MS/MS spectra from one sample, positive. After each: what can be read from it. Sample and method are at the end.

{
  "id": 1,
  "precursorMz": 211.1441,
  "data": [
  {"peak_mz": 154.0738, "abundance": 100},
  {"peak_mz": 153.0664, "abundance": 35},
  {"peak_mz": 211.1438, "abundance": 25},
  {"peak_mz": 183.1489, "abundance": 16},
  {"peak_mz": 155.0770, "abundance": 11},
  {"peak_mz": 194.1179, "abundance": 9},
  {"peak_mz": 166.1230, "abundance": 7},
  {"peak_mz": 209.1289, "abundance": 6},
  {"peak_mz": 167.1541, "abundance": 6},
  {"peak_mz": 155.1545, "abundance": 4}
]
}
Mass differences fit CO to 183.1489. Fragments with one fitting formula: 167.1541 C10H19N2+. No confident formula. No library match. Elutes at 4.4 min.

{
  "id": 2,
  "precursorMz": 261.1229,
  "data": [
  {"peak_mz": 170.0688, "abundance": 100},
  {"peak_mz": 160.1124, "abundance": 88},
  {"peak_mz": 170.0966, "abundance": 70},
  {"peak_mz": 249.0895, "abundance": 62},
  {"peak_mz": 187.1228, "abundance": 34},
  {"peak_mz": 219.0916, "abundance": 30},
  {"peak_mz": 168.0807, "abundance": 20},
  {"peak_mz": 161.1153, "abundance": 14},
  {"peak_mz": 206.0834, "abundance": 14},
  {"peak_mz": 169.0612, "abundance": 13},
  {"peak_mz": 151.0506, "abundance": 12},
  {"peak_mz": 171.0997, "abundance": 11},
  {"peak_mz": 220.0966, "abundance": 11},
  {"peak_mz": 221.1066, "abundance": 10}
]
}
Mass differences fit C2H2O3 to 187.1228. Ranked ion formulas (unconfirmed): C14H17N2O3+ 0.88. Top candidate: [M+H]+ of C14H16N2O3. If C14H17N2O3+: peaks explained: 187.1228 C12H15N2+, 170.0966 C12H12N+, 169.0612 C7H9N2O3+, 168.0807 C12H10N+, 160.1124 C11H14N+, 151.0506 C7H7N2O2+. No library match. Elutes at 3.7 min.

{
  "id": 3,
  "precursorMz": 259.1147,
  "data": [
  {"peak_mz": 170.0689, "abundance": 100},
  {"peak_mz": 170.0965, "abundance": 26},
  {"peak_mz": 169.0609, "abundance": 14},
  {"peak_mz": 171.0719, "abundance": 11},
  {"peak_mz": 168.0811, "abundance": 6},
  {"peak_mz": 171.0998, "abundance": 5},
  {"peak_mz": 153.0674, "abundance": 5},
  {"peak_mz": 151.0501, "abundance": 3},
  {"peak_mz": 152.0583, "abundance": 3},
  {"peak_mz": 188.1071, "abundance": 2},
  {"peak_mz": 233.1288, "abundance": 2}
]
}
No confident formula. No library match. Elutes at 3.9 min.

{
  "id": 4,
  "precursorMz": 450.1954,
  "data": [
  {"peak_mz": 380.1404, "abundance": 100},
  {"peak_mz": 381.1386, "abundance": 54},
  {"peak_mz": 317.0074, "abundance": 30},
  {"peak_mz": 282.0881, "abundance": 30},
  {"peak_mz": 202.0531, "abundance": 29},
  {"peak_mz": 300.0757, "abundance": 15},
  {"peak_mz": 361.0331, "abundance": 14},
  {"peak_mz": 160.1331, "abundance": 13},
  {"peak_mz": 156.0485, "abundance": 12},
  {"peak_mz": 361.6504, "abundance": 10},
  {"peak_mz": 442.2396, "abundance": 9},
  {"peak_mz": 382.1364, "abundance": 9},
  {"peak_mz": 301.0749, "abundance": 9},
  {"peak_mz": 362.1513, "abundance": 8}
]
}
Fragments with one fitting formula: 160.1331 C8H18NO2+. No confident formula. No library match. Elutes at 4.6 min.

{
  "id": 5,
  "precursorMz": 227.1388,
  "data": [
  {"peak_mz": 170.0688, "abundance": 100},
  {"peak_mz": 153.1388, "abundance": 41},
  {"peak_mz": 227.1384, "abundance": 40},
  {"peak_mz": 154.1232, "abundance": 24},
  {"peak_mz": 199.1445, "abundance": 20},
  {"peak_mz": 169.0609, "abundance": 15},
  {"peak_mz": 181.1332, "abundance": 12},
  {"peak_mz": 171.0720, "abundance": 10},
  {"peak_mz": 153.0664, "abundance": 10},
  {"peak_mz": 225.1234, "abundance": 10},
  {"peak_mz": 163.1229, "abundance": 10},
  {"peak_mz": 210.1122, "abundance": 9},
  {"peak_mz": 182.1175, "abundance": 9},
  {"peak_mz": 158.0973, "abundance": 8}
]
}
Mass differences fit CO to 199.1445, CH2O2 to 181.1332, C2H2O3 to 153.1388. Ranked ion formulas (unconfirmed): C11H19N2O3+ 0.89. Top candidate: [M+H]+ of C11H18N2O3. If C11H19N2O3+: peaks explained: 210.1122 C11H16NO3+, 199.1445 C10H19N2O2+, 182.1175 C10H16NO2+, 181.1332 C10H17N2O+, 169.0609 C7H9N2O3+, 163.1229 C10H15N2+, 154.1232 C9H16NO+, 153.1388 C9H17N2+, 153.0664 C7H9N2O2+. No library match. Elutes at 3.3 min.

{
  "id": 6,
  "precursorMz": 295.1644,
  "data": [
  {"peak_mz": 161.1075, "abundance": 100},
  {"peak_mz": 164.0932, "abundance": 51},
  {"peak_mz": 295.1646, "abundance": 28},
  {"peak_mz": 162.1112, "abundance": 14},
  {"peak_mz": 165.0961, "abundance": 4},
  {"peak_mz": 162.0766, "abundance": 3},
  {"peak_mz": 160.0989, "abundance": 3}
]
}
Fragments with one fitting formula: 164.0932 C7H10N5+, 161.1075 C10H13N2+. No confident formula. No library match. Elutes at 2.8 min.

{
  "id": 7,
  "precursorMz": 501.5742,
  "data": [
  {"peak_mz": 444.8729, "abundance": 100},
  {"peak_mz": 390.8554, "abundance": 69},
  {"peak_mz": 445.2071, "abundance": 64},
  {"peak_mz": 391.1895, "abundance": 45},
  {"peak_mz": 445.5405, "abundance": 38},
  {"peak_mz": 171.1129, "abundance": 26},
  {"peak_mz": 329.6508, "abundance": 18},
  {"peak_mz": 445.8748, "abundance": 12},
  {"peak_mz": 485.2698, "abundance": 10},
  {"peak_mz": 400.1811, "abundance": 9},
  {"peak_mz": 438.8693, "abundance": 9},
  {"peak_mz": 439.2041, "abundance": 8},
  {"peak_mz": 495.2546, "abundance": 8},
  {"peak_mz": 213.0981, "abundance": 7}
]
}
Fragments with one fitting formula: 171.1129 C8H15N2O2+. No confident formula. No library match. Elutes at 4.1 min.

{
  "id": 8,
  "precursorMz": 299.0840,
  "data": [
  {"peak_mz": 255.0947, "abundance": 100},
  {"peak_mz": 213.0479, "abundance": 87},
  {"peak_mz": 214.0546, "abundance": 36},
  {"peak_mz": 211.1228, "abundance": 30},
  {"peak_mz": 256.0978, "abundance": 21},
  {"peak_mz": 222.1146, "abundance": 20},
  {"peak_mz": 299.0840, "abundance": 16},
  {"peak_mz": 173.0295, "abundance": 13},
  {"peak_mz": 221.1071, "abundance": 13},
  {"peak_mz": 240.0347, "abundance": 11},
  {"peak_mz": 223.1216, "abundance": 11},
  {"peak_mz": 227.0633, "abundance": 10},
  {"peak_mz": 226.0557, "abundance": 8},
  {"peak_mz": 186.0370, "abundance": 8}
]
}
Best ion formula, uncertain: C16H15N2O2S+. Elutes at 4.4 min.
Peak assignments: 299.0840 precursor; 255.0947 C15H15N2S+ loss of CO2; 240.0347 C13H8N2OS+•; 227.0633 C13H11N2S+ loss of C3H4O2; 222.1146 C15H14N2+•; 221.1071 C15H13N2+ loss of CH2O2S; 213.0479 C12H9N2S+ loss of C4H6O2; 211.1228 C14H15N2+ loss of C2O2S; 186.0370 C11H8NS+; 173.0295 C10H7NS+•

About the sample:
Sample origin: Actinomadura sp.
MS platform: maXis
Study design: Mass spectrometry data of Actinomadura sp. strain wmmb499, a prolific producer of natural products including forazoline, ecteinamycin and halomadurones.
This injection: strain: WMMB499; method: maXis QTOF MS/MS
Project: An Actinomadura Sp. known as wmmb499 which is a prolific producer of new natural products.
Keywords: forazoline, ecteinamycin, halomadurones
